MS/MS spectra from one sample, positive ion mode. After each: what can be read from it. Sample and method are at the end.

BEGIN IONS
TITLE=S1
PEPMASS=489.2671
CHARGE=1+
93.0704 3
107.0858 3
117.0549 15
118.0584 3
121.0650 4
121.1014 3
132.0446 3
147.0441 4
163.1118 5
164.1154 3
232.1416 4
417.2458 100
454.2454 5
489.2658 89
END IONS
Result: C22H42NaO10+; most likely C22H42O10 as [M+Na]+. No structure assigned. Another ion of the same compound would help confirm this. (p = 0.76). Eluted at 8.9 min.
Assigned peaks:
  489.2658: C22H42NaO10+ (precursor)
  417.2458: C19H38NaO8+ (loss of C3H4O2)
  163.1118: C11H15O+
  117.0549: C5H9O3+

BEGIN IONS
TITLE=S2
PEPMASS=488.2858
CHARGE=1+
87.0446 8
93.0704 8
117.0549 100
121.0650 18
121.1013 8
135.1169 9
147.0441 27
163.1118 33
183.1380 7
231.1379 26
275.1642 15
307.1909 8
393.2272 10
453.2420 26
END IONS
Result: C24H42NO9+; most likely C24H38O9 as [M+NH4]+. No structure assigned. (p = 0.86). Eluted at 8.9 min.
Assigned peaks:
  393.2272: C22H33O6+ (loss of C2H9NO3)
  307.1909: C18H27O4+
  231.1379: C15H19O2+
  183.1380: C11H19O2+
  163.1118: C11H15O+
  147.0441: C9H7O2+
  135.1169: C10H15+
  121.1013: C9H13+
  121.0650: C8H9O+
  117.0549: C5H9O3+
  93.0704: C7H9+
  87.0446: C4H7O2+

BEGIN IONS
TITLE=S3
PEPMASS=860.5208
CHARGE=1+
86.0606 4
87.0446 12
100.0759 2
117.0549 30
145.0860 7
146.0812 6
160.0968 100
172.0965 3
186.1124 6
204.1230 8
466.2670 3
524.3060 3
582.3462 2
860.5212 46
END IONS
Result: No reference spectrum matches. No formula scored well. Fragments with one fitting formula: 160.0968 C7H14NO3+, 146.0812 C6H12NO3+, 145.0860 C7H13O3+, 117.0549 C5H9O3+. Eluted at 8.8 min.

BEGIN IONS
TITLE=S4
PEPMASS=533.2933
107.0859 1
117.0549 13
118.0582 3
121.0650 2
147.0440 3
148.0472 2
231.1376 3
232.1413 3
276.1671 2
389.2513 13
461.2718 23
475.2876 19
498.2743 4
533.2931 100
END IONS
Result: C24H46NaO11+; most likely C24H46O11 as [M+Na]+. No structure assigned. Another ion of the same compound would help confirm this. (p = 0.86). Eluted at 8.8 min.
Assigned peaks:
  533.2931: C24H46NaO11+ (precursor)
  475.2876: C22H44NaO9+ (loss of C2H2O2)
  461.2718: C21H42NaO9+ (loss of C3H4O2)
  389.2513: C18H38NaO7+
  231.1376: C15H19O2+
  147.0440: C9H7O2+
  121.0650: C8H9O+
  117.0549: C5H9O3+
  107.0859: C8H11+

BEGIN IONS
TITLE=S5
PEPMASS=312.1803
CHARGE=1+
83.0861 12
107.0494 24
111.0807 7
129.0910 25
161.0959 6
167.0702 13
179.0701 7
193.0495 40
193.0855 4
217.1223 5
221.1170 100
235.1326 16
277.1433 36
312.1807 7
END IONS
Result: C16H26NO5+; most likely C16H22O5 as [M+NH4]+. No structure assigned. (p = 0.90). Eluted at 8.8 min.
Assigned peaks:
  312.1807: C16H26NO5+ (precursor)
  277.1433: C16H21O4+ (loss of H2O + NH3)
  235.1326: C14H19O3+ (loss of C2H7NO2)
  221.1170: C13H17O3+ (loss of C3H9NO2)
  217.1223: C14H17O2+ (loss of C2H9NO3)
  179.0701: C10H11O3+
  167.0702: C9H11O3+
  161.0959: C11H13O+
  129.0910: C7H13O2+
  111.0807: C7H11O+
  107.0494: C7H7O+
  83.0861: C6H11+

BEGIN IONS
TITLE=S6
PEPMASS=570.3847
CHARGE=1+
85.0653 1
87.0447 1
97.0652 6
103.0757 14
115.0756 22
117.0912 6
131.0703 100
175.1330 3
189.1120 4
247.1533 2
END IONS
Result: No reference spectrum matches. Ranked ion formulas (unconfirmed): C27H56NO11+ (score 0.84, explains 92%). The first would be C27H52O11 as [M+NH4]+. Under C27H56NO11+: fragment formulas: 131.0703 C6H11O3+, 117.0912 C6H13O2+, 115.0756 C6H11O2+, 103.0757 C5H11O2+, 97.0652 C6H9O+. Eluted at 8.8 min.

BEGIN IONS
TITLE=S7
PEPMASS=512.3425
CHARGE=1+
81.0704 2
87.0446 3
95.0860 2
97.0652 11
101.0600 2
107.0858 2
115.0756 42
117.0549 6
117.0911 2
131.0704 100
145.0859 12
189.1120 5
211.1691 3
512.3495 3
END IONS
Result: C24H50NO10+; most likely C24H46O10 as [M+NH4]+. No structure assigned. This scan alone may not settle the call. (p = 0.80). Eluted at 8.8 min.
Assigned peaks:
  189.1120: C9H17O4+
  145.0859: C7H13O3+
  131.0704: C6H11O3+
  117.0549: C5H9O3+
  115.0756: C6H11O2+
  97.0652: C6H9O+

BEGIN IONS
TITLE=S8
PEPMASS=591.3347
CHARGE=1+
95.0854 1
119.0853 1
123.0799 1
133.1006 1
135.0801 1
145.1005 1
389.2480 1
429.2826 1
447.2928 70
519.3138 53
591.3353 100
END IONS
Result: Best ion formula, uncertain: C27H52NaO12+. (p = 0.68). Eluted at 8.8 min.
Assigned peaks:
  591.3353: C27H52NaO12+ (precursor)
  519.3138: C24H48NaO10+ (loss of C3H4O2)
  447.2928: C21H44NaO8+

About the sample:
Source given for the study: environmental samples
Mass spectrometer: Q Exactive
Preparation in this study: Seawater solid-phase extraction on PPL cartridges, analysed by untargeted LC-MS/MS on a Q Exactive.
Extract: PPL solid-phase extraction
Material: coastal sea water DOM
Dataset: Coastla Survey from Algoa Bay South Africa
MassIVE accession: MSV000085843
